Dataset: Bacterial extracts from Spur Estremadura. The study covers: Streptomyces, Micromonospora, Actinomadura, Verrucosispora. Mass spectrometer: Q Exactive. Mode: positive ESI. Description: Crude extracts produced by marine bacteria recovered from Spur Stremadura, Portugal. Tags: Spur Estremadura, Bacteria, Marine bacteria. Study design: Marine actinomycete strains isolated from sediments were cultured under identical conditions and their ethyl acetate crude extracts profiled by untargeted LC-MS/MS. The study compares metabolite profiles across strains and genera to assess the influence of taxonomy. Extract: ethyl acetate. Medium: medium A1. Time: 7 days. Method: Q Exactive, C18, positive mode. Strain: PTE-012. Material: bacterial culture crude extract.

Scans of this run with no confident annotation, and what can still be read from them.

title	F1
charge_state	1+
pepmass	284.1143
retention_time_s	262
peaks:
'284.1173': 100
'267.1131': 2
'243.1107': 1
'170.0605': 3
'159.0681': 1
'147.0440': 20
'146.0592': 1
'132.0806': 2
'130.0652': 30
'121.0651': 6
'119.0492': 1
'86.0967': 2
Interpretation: Low-mass fragments fit 132.0806 C9H10N+, 130.0652 C9H8N+, 121.0651 C8H9O+, 86.0967 C5H12N+. Ranked ion formulas (unconfirmed): C13H18NO6+ (80% of fragment height). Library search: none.

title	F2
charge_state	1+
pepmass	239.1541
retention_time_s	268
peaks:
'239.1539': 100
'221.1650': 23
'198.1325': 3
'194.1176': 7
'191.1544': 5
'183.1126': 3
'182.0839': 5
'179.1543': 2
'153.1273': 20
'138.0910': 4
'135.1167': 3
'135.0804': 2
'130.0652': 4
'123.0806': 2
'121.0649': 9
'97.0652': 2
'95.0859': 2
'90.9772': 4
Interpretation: Low-mass fragments fit 135.1167 C10H15+, 130.0652 C9H8N+, 95.0859 C7H11+. No confident formula. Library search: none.

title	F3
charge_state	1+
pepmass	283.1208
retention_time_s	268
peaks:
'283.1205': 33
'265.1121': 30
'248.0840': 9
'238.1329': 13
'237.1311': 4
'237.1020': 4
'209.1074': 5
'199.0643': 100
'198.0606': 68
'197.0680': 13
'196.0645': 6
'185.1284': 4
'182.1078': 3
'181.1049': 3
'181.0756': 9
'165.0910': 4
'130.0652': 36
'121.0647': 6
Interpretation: Low-mass fragments fit 130.0652 C9H8N+. Ranked ion formulas (unconfirmed): C13H20N2O3P+ (66% of fragment height). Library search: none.

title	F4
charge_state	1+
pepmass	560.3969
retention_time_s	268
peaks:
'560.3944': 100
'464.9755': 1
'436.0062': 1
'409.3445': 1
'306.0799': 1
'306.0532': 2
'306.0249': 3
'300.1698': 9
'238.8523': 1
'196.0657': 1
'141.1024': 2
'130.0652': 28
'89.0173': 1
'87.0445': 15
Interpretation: Low-mass fragments fit 130.0652 C9H8N+, 87.0445 C4H7O2+. No confident formula. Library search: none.

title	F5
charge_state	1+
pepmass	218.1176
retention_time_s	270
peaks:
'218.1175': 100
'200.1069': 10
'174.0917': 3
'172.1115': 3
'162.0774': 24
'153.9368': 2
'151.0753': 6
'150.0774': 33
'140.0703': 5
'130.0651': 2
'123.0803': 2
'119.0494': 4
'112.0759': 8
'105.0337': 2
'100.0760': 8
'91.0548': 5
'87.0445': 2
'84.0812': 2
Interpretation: Likely formula C13H15NO2 ([M+H]+, ion C13H16NO2+).

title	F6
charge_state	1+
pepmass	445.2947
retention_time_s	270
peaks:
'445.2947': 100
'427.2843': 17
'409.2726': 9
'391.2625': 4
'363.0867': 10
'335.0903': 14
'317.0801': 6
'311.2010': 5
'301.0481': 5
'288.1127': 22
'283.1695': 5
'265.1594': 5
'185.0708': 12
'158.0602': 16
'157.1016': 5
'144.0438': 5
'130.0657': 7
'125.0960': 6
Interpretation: Ion formula probably C27H41O5+.

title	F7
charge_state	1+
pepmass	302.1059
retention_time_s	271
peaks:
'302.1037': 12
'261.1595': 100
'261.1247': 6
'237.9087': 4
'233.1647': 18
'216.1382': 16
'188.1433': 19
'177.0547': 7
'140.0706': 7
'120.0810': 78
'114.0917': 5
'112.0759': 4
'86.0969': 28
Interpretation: Ion formula C12H17N5NaOS+; adduct and structure open. This ion alone may not settle the call. Some main peaks are unassigned, so the spectrum may be mixed.

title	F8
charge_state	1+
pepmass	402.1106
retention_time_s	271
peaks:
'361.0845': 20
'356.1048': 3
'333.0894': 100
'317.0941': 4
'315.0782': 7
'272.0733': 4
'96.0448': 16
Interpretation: Low-mass fragments fit 96.0448 C5H6NO+. Ranked ion formulas (unconfirmed): C19H20N3O5S+ (91% of fragment height). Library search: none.

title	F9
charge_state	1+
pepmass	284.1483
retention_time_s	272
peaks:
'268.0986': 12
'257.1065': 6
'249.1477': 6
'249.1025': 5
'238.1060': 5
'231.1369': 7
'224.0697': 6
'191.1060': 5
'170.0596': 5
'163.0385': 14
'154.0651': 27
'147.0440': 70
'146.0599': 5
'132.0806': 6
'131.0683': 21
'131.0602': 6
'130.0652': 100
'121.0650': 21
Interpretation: Low-mass fragments fit 132.0806 C9H10N+, 131.0602 C8H7N2+, 130.0652 C9H8N+. Ranked ion formulas (unconfirmed): C14H22NO5+ (59% of fragment height). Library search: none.

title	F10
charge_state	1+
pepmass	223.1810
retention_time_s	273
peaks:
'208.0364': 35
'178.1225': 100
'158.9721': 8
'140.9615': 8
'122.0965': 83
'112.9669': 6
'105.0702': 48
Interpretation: Likely formula C13H19NO ([M+NH4]+, ion C13H23N2O+).
Chance of each structure for C13H19NO [M+NH4]+: N-(2-phenylethyl)pentanamide, CCCCC(=O)NCCc1ccccc1 (0.06); 3-methyl-n-(2-phenylethyl)butanamide, CC(C)CC(=O)NCCc1ccccc1 (0.04); not listed (0.90)
Peak formulas, by exact mass: m/z 105.0702 C8H9+; m/z 122.0965 C8H12N+; m/z 178.1225 C11H16NO+ (loss of C2H7N)

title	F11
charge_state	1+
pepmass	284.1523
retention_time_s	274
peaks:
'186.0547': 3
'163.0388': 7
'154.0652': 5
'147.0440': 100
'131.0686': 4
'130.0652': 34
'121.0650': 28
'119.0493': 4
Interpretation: Ranked ion formulas (unconfirmed): C14H23ClN3O+ (73% of fragment height); C11H26NO5S+ (66% of fragment height). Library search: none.

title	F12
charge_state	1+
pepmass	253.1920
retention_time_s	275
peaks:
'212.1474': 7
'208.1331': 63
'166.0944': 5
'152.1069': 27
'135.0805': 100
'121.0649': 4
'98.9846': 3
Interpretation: Likely formula C14H21NO2 ([M+NH4]+, ion C14H25N2O2+).
Peak formulas, by exact mass: m/z 135.0805 C9H11O+; m/z 152.1069 C9H14NO+; m/z 208.1331 C12H18NO2+ (loss of C2H7N)

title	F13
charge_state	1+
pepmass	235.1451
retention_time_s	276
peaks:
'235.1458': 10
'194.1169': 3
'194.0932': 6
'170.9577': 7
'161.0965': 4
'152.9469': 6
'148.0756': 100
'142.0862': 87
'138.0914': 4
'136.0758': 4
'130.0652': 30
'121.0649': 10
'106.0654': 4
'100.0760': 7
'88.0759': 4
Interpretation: Likely formula C13H18N2O2 ([M+H]+, ion C13H19N2O2+).
Peak formulas, by exact mass: m/z 88.0759 C4H10NO+; m/z 100.0760 C5H10NO+; m/z 121.0649 C8H9O+; m/z 130.0652 C9H8N+; m/z 136.0758 C8H10NO+ (loss of C5H9NO); m/z 142.0862 C7H12NO2+ (loss of C6H7N); m/z 148.0756 C9H10NO+ (loss of C4H9NO); m/z 161.0965 C11H13O+ (loss of C2H6N2O); m/z 235.1458 precursor

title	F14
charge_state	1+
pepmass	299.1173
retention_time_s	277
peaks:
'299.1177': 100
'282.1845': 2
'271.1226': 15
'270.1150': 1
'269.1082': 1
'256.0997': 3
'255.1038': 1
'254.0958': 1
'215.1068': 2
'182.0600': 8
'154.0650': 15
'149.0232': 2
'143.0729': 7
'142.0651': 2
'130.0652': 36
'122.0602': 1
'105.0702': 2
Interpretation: Ion formula probably C20H15N2O+.
Peak formulas, by exact mass: m/z 105.0702 C8H9+; m/z 130.0652 C9H8N+; m/z 142.0651 C10H8N+; m/z 143.0729 C10H9N+•; m/z 154.0650 C11H8N+; m/z 182.0600 C12H8NO+; m/z 271.1226 C19H15N2+ (loss of CO); m/z 299.1177 precursor

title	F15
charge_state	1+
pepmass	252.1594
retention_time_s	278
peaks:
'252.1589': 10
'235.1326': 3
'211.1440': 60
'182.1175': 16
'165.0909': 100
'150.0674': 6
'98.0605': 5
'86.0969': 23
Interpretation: Tentatively N-[2-(3,4-dimethoxyphenyl)ethyl]-2-methylpropanamide, COc1ccc(CCNC(=O)C(C)C)cc1OC or a related isomer (C14H21NO3, [M+H]+). Class: Benzene and substituted derivatives.
Chance of each structure for C14H21NO3 [M+H]+: N-[2-(3,4-dimethoxyphenyl)ethyl]-2-methylpropanamide, COc1ccc(CCNC(=O)C(C)C)cc1OC (0.34); N-[2-(3,4-dimethoxyphenyl)ethyl]butanamide, CCCC(=O)NCCc1ccc(OC)c(OC)c1 (0.31); not listed (0.35)
Peak formulas, by exact mass: m/z 86.0969 C5H12N+; m/z 98.0605 C5H8NO+; m/z 165.0909 C10H13O2+ (loss of C4H9NO); m/z 182.1175 C10H16NO2+ (loss of C4H6O); m/z 252.1589 precursor
